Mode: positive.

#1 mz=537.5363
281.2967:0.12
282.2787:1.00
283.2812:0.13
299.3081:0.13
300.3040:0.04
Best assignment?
C34H69N2O2+; most likely C34H68N2O2 as [M+H]+. No structure assigned. A better scan would help confirm this. Estimated probability 0.91. Retention 11.2 min.
Candidates for C34H68N2O2 [M+H]+, with the chance of each: N-[2-(hexadecanoylamino)ethyl]hexadecanamide, CCCCCCCCCCCCCCCC(=O)NCCNC(=O)CCCCCCCCCCCCCCC, p=45%; other, p=55%

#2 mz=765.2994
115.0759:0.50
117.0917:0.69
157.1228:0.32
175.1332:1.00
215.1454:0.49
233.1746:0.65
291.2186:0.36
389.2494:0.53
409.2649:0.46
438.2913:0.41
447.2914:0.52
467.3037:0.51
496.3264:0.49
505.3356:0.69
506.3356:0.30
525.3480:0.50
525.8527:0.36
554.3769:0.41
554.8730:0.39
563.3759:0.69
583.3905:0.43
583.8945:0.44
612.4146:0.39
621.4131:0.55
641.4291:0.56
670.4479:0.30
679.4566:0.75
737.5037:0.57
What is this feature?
By mass alone: 157.1228 C9H17O2+, 117.0917 C6H13O2+, 115.0759 C6H11O2+. Formula: undetermined. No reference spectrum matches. Retention 11.4 min.

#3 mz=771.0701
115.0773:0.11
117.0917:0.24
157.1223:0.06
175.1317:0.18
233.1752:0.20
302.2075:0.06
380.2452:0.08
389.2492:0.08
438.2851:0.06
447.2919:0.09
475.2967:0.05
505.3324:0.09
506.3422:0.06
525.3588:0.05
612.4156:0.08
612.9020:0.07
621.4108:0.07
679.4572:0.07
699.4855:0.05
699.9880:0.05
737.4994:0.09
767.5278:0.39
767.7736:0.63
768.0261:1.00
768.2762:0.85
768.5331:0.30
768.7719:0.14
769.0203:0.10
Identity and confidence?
By mass alone: 157.1223 C9H17O2+, 117.0917 C6H13O2+. Formula: undetermined. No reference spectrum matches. Retention 11.8 min.

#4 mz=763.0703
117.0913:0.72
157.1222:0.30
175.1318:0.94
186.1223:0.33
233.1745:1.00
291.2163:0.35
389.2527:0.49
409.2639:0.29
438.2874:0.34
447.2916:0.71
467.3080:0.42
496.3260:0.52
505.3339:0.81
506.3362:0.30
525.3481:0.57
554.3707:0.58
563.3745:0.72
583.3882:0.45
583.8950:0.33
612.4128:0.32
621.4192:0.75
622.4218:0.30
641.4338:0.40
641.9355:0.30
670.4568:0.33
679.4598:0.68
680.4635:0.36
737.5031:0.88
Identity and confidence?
By mass alone: 157.1222 C9H17O2+, 117.0913 C6H13O2+. Formula: undetermined. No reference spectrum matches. Retention 11.7 min.

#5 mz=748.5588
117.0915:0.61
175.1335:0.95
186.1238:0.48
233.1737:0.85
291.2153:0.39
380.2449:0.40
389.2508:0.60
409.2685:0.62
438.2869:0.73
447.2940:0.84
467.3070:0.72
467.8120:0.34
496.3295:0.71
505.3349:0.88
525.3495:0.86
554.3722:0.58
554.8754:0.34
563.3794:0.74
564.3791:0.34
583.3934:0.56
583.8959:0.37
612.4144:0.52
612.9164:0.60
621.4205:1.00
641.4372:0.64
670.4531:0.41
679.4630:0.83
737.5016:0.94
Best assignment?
By mass alone: 117.0915 C6H13O2+. Formula: undetermined. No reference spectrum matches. Retention 10.7 min.

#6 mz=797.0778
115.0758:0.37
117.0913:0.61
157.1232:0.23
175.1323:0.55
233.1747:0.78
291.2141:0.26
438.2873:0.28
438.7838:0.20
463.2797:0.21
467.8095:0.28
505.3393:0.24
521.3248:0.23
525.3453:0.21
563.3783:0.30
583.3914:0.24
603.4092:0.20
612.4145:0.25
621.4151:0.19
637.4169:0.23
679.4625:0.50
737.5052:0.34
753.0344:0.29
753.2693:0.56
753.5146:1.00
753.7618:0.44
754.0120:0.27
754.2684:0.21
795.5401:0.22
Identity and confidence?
By mass alone: 117.0913 C6H13O2+, 115.0758 C6H11O2+. Formula: undetermined. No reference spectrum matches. Retention 10.8 min.

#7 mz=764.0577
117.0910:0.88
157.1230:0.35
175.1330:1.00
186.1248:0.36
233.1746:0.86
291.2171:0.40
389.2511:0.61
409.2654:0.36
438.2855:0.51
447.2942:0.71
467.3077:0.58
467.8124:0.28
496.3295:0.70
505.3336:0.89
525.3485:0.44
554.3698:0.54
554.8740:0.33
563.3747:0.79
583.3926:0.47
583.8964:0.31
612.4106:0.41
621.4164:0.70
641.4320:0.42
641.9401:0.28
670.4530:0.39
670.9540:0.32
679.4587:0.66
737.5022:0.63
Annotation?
By mass alone: 157.1230 C9H17O2+, 117.0910 C6H13O2+. Formula: undetermined. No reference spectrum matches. Retention 11.7 min.

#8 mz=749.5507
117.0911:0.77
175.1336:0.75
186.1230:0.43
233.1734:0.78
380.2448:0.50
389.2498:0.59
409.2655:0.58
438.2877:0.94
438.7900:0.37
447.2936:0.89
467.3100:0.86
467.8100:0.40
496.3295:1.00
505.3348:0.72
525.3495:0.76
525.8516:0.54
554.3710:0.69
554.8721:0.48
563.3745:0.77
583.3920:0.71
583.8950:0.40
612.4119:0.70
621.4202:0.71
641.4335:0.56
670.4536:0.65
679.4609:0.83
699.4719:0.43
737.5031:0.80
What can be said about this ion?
By mass alone: 117.0911 C6H13O2+. Formula: undetermined. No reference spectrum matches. Retention 10.6 min.

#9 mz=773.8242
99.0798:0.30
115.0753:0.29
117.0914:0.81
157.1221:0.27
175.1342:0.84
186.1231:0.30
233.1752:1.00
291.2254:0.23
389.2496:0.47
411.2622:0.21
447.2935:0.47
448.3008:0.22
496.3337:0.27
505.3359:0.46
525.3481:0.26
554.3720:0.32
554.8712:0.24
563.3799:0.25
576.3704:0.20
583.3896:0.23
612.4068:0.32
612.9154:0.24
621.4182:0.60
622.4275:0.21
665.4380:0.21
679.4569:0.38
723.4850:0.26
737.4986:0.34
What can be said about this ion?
By mass alone: 157.1221 C9H17O2+, 117.0914 C6H13O2+, 115.0753 C6H11O2+. Formula: undetermined. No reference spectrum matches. Retention 11.8 min.

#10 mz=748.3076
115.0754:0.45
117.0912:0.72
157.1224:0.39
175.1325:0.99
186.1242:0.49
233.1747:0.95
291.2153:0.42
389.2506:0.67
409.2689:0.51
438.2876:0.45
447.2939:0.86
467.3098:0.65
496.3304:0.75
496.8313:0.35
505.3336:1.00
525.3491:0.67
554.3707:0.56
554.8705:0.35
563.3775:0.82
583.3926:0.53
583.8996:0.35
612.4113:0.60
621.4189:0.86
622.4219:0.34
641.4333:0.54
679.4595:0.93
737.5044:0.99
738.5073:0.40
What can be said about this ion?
By mass alone: 157.1224 C9H17O2+, 117.0912 C6H13O2+, 115.0754 C6H11O2+. Formula: undetermined. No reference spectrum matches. Retention 11.1 min.

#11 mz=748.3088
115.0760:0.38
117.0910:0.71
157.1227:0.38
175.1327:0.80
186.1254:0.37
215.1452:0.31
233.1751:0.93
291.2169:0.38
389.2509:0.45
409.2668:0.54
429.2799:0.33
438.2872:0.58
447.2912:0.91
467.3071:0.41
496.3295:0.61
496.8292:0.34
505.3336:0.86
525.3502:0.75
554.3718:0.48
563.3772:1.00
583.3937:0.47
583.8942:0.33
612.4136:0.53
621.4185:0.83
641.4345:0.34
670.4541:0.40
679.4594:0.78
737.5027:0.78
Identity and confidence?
By mass alone: 157.1227 C9H17O2+, 117.0910 C6H13O2+, 115.0760 C6H11O2+. Formula: undetermined. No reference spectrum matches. Retention 11.2 min.

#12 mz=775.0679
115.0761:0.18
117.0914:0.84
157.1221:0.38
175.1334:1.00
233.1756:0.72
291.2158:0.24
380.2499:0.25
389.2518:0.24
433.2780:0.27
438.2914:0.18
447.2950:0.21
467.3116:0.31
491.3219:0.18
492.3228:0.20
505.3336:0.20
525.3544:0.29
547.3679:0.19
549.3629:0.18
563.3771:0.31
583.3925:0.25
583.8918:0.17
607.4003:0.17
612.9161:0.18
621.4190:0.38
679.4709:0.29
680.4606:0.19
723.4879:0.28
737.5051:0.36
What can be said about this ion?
By mass alone: 157.1221 C9H17O2+, 117.0914 C6H13O2+. Formula: undetermined. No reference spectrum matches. Retention 11.5 min.

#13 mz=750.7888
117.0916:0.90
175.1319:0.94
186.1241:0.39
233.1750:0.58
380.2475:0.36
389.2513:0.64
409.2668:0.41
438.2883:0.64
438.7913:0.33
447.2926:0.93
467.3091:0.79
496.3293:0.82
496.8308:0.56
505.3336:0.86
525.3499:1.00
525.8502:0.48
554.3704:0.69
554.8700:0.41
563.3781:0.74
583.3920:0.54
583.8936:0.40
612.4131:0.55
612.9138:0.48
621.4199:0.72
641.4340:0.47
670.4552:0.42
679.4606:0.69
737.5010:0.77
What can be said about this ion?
By mass alone: 117.0916 C6H13O2+. Formula: undetermined. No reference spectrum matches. Retention 11.4 min.

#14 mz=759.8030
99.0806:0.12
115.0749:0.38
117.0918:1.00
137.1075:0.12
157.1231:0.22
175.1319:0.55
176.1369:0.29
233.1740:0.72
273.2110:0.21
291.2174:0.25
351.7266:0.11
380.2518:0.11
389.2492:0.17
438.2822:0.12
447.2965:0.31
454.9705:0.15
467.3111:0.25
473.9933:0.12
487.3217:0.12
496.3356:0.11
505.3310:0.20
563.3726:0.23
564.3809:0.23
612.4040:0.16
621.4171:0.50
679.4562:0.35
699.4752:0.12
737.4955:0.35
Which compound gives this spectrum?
By mass alone: 157.1231 C9H17O2+, 137.1075 C8H13N2+, 99.0806 C6H11O+. Formula: undetermined. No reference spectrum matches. Retention 11.7 min.

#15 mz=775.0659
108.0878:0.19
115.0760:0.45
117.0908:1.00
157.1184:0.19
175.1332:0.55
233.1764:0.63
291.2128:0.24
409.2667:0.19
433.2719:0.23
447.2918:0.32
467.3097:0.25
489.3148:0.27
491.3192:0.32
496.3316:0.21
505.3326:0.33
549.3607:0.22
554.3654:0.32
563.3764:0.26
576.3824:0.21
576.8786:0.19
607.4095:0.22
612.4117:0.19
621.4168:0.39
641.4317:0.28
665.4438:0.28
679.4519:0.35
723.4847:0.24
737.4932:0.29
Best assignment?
By mass alone: 117.0908 C6H13O2+, 115.0760 C6H11O2+. Formula: undetermined. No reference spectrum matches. Retention 11.7 min.

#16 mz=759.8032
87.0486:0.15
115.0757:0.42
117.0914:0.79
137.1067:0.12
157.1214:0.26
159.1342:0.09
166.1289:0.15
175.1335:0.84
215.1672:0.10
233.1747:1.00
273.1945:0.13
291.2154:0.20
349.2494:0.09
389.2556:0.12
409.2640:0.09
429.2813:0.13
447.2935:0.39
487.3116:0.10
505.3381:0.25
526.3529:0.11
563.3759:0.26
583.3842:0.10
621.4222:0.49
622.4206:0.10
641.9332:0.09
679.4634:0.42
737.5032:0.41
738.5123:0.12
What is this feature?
By mass alone: 117.0914 C6H13O2+, 115.0757 C6H11O2+. Formula: undetermined. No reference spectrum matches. Retention 11.8 min.

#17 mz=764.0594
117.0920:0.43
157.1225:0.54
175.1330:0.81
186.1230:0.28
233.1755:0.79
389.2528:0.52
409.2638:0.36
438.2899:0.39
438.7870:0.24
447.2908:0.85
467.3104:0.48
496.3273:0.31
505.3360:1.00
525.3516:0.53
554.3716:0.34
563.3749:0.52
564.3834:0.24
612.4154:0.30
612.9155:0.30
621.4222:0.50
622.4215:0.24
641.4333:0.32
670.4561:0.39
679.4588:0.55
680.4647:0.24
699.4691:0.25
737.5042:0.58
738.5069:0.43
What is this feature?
By mass alone: 157.1225 C9H17O2+. Formula: undetermined. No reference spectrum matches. Retention 11.4 min.

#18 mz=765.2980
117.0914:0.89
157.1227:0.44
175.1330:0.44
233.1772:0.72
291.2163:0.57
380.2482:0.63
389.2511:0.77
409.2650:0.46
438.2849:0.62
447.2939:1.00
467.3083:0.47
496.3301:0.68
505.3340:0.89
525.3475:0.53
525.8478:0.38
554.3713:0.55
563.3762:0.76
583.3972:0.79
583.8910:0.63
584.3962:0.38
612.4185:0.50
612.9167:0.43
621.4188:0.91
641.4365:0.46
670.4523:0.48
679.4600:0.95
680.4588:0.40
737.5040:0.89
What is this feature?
By mass alone: 157.1227 C9H17O2+, 117.0914 C6H13O2+. Formula: undetermined. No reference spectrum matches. Retention 11.4 min.

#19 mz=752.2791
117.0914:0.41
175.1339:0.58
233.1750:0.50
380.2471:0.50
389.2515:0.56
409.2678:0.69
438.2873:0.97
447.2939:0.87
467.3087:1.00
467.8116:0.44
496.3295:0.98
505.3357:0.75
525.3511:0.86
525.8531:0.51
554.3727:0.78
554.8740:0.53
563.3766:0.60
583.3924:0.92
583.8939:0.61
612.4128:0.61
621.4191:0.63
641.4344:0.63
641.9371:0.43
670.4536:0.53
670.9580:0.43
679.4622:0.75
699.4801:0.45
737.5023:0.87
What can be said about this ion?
By mass alone: 117.0914 C6H13O2+. Formula: undetermined. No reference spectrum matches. Retention 10.7 min.

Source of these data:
Sample origin: Mus musculus
Mass spectrometer: impact
Study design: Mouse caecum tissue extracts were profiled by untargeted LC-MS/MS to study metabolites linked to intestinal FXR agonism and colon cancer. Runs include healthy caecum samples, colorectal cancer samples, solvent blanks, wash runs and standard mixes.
Material: caecum tissue
Health: healthy
Extract: methanol-water (1:1)
Method: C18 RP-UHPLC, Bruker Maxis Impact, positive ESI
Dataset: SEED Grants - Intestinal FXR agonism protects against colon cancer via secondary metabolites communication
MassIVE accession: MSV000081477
